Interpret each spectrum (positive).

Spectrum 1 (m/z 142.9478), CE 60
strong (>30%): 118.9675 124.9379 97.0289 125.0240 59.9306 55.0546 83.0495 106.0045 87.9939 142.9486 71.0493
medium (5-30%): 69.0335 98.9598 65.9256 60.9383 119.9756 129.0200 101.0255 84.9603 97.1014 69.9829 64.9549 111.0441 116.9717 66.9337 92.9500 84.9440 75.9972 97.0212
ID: Mass differences fit H2O to 124.9379. Formula: undetermined. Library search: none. tR 6.8 min.

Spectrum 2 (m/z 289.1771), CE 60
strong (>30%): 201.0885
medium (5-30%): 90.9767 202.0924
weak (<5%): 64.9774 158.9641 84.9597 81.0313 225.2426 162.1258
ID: Formula: undetermined. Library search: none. tR 9.4 min.

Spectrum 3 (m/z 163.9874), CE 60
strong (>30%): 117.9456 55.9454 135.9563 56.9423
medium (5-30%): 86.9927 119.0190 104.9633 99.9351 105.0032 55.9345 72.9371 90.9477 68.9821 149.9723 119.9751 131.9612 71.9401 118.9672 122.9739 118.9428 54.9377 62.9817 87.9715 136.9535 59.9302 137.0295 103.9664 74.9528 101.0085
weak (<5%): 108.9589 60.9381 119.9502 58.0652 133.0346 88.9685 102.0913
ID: Reads as inorganic or metal-containing ion. tR 10.9 min.

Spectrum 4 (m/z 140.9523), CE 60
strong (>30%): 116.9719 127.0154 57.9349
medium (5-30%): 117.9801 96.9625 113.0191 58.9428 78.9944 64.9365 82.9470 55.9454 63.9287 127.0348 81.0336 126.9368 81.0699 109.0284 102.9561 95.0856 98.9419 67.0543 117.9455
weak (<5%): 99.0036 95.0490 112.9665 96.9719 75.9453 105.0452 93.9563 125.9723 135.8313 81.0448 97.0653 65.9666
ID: Formula: undetermined. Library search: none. The spectrum may be mixed. tR 7.4 min.

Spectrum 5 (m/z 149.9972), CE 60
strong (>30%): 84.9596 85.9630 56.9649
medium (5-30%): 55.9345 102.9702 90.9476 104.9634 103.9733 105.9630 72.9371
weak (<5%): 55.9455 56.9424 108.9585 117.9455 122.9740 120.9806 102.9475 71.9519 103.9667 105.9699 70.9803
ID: Reads as inorganic or metal-containing ion. The spectrum may be mixed. tR 7.7 min.

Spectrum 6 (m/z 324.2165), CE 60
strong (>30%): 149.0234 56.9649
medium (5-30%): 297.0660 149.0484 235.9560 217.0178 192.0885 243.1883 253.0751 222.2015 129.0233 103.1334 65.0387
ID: Tentatively Dipentyl phthalate, CCCCCOC(=O)c1ccccc1C(=O)OCCCCC or a related isomer (C18H26O4, [M+NH4]+). Much of the strong signal is not assigned to this ion. tR 9.5 min.

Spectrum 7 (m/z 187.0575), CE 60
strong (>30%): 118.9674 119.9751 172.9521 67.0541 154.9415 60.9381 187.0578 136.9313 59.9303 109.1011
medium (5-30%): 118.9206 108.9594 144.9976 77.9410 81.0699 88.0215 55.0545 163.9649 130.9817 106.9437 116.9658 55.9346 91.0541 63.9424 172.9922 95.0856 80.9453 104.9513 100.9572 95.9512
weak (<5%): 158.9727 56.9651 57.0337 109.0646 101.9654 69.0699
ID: Reads as inorganic or metal-containing ion. tR 6.3 min.

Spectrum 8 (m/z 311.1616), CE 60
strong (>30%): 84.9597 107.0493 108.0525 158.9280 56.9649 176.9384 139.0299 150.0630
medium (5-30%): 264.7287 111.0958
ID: Composition C15H28KO4+; not identified further. Another ion of the same compound would help confirm this. Much of the strong signal is not assigned to this ion. tR 9.8 min.

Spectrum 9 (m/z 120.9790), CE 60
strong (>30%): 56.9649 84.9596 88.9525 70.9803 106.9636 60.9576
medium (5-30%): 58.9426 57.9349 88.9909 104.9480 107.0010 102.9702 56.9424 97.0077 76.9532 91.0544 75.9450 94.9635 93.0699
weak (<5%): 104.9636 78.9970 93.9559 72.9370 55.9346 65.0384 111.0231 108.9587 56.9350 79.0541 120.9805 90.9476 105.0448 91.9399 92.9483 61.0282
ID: Mass differences fit CH4O to 88.9525, C2H4O2 to 60.9576. Formula: undetermined. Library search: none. The spectrum may be mixed. tR 7.2 min.

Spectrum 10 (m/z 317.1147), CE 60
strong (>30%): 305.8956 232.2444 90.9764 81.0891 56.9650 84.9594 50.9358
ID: Ion formula probably C19H18NaO3+. Another ion of the same compound would help confirm this. Much of the strong signal is not assigned to this ion. tR 9.7 min.

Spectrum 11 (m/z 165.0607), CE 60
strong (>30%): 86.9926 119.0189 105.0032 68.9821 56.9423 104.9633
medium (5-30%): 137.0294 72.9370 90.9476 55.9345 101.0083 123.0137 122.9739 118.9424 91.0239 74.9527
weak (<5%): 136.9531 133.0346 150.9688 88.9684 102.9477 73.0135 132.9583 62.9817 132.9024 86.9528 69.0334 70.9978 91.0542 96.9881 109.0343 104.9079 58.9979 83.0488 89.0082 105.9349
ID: Likely magnesium adduct ion: MgC4H13O5+. The spectrum may be mixed. tR 6.5 min.

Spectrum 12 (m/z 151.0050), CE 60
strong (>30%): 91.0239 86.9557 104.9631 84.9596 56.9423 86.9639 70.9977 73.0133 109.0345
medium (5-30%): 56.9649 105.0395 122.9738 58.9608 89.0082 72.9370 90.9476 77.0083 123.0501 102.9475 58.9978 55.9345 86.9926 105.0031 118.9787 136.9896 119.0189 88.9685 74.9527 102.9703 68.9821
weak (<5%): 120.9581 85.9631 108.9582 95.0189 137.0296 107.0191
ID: Reads as inorganic or metal-containing ion. The spectrum may be mixed. tR 12.5 min.

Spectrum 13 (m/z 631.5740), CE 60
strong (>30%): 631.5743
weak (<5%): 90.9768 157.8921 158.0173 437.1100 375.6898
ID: Reads as inorganic or metal-containing ion. tR 11.8 min.

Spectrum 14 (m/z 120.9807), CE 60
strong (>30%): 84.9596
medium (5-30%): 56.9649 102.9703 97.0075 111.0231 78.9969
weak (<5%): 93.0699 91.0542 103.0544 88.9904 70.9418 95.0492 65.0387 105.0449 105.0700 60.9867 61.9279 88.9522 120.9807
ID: Likely calcium adduct ion: CaCH5O4+. The spectrum may be mixed. tR 14.4 min.

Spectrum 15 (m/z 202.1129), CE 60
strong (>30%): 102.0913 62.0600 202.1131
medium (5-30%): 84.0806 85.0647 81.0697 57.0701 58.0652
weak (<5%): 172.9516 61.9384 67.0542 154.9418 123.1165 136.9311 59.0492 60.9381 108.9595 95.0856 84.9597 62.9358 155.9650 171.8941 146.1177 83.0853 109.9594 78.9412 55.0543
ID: Formula: undetermined. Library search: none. tR 11.1 min.

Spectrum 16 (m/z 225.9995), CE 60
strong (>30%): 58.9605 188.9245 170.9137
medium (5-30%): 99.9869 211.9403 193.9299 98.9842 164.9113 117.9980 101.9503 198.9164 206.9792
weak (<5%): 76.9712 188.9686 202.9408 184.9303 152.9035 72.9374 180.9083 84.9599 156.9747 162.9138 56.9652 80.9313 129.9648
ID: Reads as inorganic or metal-containing ion. tR 13.2 min.

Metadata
Instrument: Thermo Q Exactive Orbitrap
Study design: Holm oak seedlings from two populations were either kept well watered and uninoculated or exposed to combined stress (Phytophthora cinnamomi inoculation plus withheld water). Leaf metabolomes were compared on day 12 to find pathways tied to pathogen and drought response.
Sample metadata: run type: standard; material: cytokinins mix; method: positive mode; chromatography: Reversed phase; ACQUITY UPLC BEH C18 (100 x 2.1mm,1.7um)
Project: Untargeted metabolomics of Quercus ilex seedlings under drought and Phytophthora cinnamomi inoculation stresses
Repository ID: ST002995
